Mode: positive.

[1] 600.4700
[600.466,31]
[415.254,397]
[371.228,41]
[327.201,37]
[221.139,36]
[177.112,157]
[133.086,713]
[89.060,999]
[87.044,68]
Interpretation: Likely Polidocanol, CCCCCCCCCCCCOCCOCCOCCOCCOCCOCCOCCOCCOCCO or a close isomer (C30H62O10, [M+NH4]+). Likely class: Organooxygen compounds. Confidence 0.86. RT = 10.8 min.
Structure candidates for C30H62O10 [M+NH4]+, most likely first: Polidocanol, CCCCCCCCCCCCOCCOCCOCCOCCOCCOCCOCCOCCOCCO 0.86; other 0.14

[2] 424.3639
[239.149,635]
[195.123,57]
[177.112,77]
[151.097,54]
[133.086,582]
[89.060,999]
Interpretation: Likely Laureth-5, CCCCCCCCCCCCOCCOCCOCCOCCOCCO or a close isomer (C22H46O6, [M+NH4]+). Likely class: Organooxygen compounds. Confidence 0.78. RT = 10.8 min.
Structure candidates for C22H46O6 [M+NH4]+, most likely first: Laureth-5, CCCCCCCCCCCCOCCOCCOCCOCCOCCO 0.27; CCCCCCCCCCC(C)OCCOCCOCCOCCOCCO 0.17; CCCCCCCCCC(CC)OCCOCCOCCOCCOCCO 0.09; CCCCCCCC(CCCC)OCCOCCOCCOCCOCCO 0.04; other 0.43

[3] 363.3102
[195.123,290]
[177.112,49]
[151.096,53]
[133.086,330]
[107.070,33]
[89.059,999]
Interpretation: Fragments: 195.123 C8H19O5+, 151.096 C6H15O4+. Tentatively 3,6,9,12-Tetraoxatetracosan-1-ol, CCCCCCCCCCCCOCCOCCOCCOCCO or a related isomer (C20H42O5, [M+H]+). Likely class: Organooxygen compounds. Confidence 0.50. RT = 10.8 min.
Structure candidates for C20H42O5 [M+H]+, most likely first: 3,6,9,12-Tetraoxatetracosan-1-ol, CCCCCCCCCCCCOCCOCCOCCOCCO 0.50; 2-[2-[2-(2-dodecan-2-yloxyethoxy)ethoxy]ethoxy]ethanol, CCCCCCCCCCC(C)OCCOCCOCCOCCO 0.08; other 0.42

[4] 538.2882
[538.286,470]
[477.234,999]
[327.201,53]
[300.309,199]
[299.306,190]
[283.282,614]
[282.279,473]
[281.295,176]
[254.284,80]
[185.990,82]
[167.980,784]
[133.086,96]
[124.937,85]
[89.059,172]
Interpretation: Tentative composition C25H40N5O8+. The call may need more than this one scan. Confidence 0.51. RT = 10.9 min

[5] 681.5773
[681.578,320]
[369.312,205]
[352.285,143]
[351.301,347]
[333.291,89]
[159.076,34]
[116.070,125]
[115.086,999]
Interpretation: Tentatively CCCCCCCCCCCCCC(CC(=O)NC(CCCN)C(=O)O)OC(=O)CC(O)CCCCCCCC1CC1CCCCCC or a related isomer (C40H76N2O6, [M+H]+). Likely class: Carboxylic acids and derivatives. Confidence 0.52. RT = 10.9 min.
Structure candidates for C40H76N2O6 [M+H]+, most likely first: CCCCCCCCCCCCCC(CC(=O)NC(CCCN)C(=O)O)OC(=O)CC(O)CCCCCCCC1CC1CCCCCC 0.19; CCCCCCCCCCCCCC(CC(=O)NC(CCCN)C(=O)O)OC(=O)C(O)CCCCCCCCC1CC1CCCCCC 0.19; other 0.62

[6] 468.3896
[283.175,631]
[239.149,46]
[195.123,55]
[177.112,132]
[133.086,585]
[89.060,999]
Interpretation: Main product ions: 283.175 C12H27O7+, 239.149 C10H23O6+, 195.123 C8H19O5+. Likely formula C24H50O7 ([M+NH4]+, ion C24H54NO7+). Likely class: Organooxygen compounds. Confidence 0.84. RT = 10.8 min.
Structure candidates for C24H50O7 [M+NH4]+, most likely first: Hexaethylene glycol monododecyl ether, CCCCCCCCCCCCOCCOCCOCCOCCOCCOCCO 0.38; CCCCCCCCCCC(C)OCCOCCOCCOCCOCCOCCO (in silico) 0.05; other 0.57

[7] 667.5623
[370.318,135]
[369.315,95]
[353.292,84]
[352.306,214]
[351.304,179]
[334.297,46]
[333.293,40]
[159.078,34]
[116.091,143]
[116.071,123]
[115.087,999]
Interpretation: Fragment formulas: 351.304 C26H39+, 115.087 C5H11N2O+. Likely formula C39H74N2O6 ([M+H]+, ion C39H75N2O6+). Likely class: Carboxylic acids and derivatives. Confidence 0.83. RT = 10.8 min.
Structure candidates for C39H74N2O6 [M+H]+, most likely first: CCCCCCC=CCCCCCCCC(O)CC(=O)OC(CCCCCCCCCCCCC)CC(=O)NC(CCCN)C(=O)O (in silico) 0.11; other 0.89

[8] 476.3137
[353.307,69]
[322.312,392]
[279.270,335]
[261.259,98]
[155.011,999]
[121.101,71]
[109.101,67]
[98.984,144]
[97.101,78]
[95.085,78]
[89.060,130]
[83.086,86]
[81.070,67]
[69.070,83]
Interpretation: Tentative composition C24H47NO6P+. Another ion of the same compound would help confirm this. Confidence 0.84. RT = 10.8 min

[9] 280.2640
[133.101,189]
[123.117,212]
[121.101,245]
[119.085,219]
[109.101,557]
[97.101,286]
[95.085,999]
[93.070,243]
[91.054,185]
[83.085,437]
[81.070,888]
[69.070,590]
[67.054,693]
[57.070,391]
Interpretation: Composition C18H34NO+; not identified further. Likely class: Fatty Acyls. Confidence 1.00. RT = 10.9 min

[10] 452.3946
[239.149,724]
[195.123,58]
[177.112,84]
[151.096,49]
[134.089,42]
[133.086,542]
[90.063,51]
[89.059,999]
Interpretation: Likely CCCCCCCCCCCCCCOCCOCCOCCOCCOCCO or a close isomer (C24H50O6, [M+NH4]+). Likely class: Organooxygen compounds. Confidence 0.75. RT = 10.8 min.
Structure candidates for C24H50O6 [M+NH4]+, most likely first: CCCCCCCCCCCCCCOCCOCCOCCOCCOCCO 0.75; other 0.25

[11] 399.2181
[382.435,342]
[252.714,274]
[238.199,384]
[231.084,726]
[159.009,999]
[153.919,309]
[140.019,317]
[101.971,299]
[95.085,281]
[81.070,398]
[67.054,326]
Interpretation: Tentative composition C19H36NaO5S+. Another ion of the same compound would help confirm this. RT = 10.8 min

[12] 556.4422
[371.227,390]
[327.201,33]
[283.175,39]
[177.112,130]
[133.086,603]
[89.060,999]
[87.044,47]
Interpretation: Fragments: 371.227 C16H35O9+, 89.060 C4H9O2+. Likely Octaethylene glycol monododecyl ether, CCCCCCCCCCCCOCCOCCOCCOCCOCCOCCOCCOCCO or a close isomer (C28H58O9, [M+NH4]+). Likely class: Organooxygen compounds. Confidence 0.71. RT = 10.8 min.
Structure candidates for C28H58O9 [M+NH4]+, most likely first: Octaethylene glycol monododecyl ether, CCCCCCCCCCCCOCCOCCOCCOCCOCCOCCOCCOCCO 0.71; other 0.29

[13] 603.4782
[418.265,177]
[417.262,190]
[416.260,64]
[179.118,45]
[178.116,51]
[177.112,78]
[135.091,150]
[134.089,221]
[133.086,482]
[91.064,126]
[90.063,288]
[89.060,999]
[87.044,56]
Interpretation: By mass alone: 89.060 C4H9O2+, 87.044 C4H7O2+. RT = 10.8 min

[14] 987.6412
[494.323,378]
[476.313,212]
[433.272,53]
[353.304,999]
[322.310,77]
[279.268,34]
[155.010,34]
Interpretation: Fragment formulas: 494.323 C24H49NO7P+, 476.313 C24H47NO6P+, 353.304 C22H41O3+, 322.310 C21H40NO+. Tentative composition C48H97N2O14P2+. Likely class: Glycerophospholipids. Confidence 0.83. RT = 10.8 min

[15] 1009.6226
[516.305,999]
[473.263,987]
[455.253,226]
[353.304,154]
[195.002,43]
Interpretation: Tentatively the lipid LPE 19:1 (C24H48NO7P, [2M+Na]+). Another ion of the same compound would help confirm this. Confidence 0.65. RT = 10.8 min

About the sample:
Species: Burkholderia
Mass spectrometer: Orbitrap ID-X
Preparation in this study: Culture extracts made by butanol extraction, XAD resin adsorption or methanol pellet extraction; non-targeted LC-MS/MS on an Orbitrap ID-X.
Sample: extract: methanol pellet extraction; method: Orbitrap ID-X LC-MS/MS
Dataset: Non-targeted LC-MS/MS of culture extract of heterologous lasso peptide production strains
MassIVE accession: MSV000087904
